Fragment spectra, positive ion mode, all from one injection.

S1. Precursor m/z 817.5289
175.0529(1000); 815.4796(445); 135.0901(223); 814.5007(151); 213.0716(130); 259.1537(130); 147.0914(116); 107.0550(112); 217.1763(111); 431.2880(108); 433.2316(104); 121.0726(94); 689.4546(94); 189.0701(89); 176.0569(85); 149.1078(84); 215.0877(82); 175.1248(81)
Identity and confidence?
Small ions: 149.1078 C9H13N2+, 147.0914 C9H11N2+. RT = 6.8 min

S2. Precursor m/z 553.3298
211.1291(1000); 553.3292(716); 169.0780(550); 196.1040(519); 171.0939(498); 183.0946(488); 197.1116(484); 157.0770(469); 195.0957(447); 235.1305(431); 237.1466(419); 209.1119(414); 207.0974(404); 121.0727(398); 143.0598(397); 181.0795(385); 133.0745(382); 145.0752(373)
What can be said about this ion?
No annotation. RT = 6.8 min

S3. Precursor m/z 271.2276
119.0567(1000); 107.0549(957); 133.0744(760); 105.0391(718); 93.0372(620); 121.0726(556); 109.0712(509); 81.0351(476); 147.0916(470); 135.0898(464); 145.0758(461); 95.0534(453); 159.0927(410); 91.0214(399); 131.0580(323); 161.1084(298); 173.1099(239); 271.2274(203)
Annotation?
Unassigned. RT = 6.9 min

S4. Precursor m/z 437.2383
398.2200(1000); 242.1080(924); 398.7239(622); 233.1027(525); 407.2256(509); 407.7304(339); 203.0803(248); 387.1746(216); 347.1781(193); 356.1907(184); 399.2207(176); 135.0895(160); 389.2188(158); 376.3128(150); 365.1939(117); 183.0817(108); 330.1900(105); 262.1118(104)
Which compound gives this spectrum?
No annotation. RT = 6.9 min

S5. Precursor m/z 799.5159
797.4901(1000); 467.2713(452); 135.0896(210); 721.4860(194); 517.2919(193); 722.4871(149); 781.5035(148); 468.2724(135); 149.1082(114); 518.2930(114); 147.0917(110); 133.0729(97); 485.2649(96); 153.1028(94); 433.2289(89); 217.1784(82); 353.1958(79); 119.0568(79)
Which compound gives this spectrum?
Losses from the precursor: H2O to 781.5035. Small ions: 147.0917 C9H11N2+. RT = 7.0 min

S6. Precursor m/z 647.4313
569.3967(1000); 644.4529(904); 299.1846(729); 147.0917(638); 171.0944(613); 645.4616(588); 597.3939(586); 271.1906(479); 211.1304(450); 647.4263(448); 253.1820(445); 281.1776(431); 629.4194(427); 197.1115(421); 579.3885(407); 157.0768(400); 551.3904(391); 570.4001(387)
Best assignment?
Losses from the precursor: H2O to 629.4194. Small ions: 147.0917 C9H11N2+. RT = 7.1 min

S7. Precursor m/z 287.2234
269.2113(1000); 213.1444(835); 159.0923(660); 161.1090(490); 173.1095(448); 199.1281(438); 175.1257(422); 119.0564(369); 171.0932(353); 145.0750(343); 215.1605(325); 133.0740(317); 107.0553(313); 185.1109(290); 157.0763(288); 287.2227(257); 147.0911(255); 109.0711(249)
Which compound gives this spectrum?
Losses from the precursor: H2O to 269.2113. Small ions: 157.0763 C10H9N2+. RT = 7.1 min

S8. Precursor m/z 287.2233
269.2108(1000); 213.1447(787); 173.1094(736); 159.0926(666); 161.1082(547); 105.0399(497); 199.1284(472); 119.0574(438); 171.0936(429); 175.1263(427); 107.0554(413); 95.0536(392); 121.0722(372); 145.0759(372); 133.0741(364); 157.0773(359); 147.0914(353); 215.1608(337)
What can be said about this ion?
Small ions: 147.0914 C9H11N2+, 145.0759 C9H9N2+. RT = 7.1 min

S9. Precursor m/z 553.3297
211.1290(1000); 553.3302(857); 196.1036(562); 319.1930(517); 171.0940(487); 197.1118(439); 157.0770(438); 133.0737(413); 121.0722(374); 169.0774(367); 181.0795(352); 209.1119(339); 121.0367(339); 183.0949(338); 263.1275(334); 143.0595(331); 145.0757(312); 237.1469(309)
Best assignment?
Small ions: 145.0757 C9H9N2+. RT = 7.2 min

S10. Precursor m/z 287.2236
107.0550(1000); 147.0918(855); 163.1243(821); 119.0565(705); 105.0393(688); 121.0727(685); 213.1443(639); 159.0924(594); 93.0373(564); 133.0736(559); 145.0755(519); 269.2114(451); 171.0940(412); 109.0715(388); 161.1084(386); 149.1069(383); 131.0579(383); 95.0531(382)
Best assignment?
Losses from the precursor: H2O to 269.2114. Small ions: 149.1069 C9H13N2+, 147.0918 C9H11N2+, 145.0755 C9H9N2+. RT = 7.2 min

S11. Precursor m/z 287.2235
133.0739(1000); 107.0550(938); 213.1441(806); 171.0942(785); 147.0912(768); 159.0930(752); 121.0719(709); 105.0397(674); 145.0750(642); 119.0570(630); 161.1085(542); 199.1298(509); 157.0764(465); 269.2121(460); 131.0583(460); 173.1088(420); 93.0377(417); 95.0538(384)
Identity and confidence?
Losses from the precursor: H2O to 269.2121. Small ions: 157.0764 C10H9N2+, 147.0912 C9H11N2+. RT = 7.3 min

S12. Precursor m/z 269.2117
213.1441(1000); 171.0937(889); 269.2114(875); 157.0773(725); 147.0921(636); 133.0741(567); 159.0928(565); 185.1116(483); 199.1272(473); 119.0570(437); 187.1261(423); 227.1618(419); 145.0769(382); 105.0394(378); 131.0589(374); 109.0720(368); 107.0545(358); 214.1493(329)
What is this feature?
Unknown. RT = 7.3 min

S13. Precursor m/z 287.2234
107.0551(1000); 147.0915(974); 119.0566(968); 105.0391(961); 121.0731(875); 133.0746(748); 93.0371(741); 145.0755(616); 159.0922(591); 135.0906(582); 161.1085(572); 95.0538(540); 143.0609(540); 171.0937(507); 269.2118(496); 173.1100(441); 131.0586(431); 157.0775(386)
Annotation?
Losses from the precursor: H2O to 269.2118. Small ions: 147.0915 C9H11N2+, 145.0755 C9H9N2+, 143.0609 C9H7N2+. RT = 7.3 min

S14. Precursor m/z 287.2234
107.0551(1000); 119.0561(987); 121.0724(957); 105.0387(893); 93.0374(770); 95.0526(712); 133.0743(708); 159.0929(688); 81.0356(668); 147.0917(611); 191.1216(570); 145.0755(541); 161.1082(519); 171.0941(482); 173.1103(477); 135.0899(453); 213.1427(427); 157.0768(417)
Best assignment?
Small ions: 147.0917 C9H11N2+, 145.0755 C9H9N2+. RT = 7.3 min

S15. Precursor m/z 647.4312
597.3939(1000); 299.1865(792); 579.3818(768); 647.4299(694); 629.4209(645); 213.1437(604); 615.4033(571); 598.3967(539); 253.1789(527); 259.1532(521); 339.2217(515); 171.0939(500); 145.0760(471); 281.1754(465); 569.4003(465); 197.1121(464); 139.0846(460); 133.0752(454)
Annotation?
Losses from the precursor: H2O to 629.4209, CH4O to 615.4033. Small ions: 145.0760 C9H9N2+. RT = 7.4 min

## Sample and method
Organism or sample type: Lobophytum sp.
Mass spectrometer: maXis
Material: soft coral extract
Data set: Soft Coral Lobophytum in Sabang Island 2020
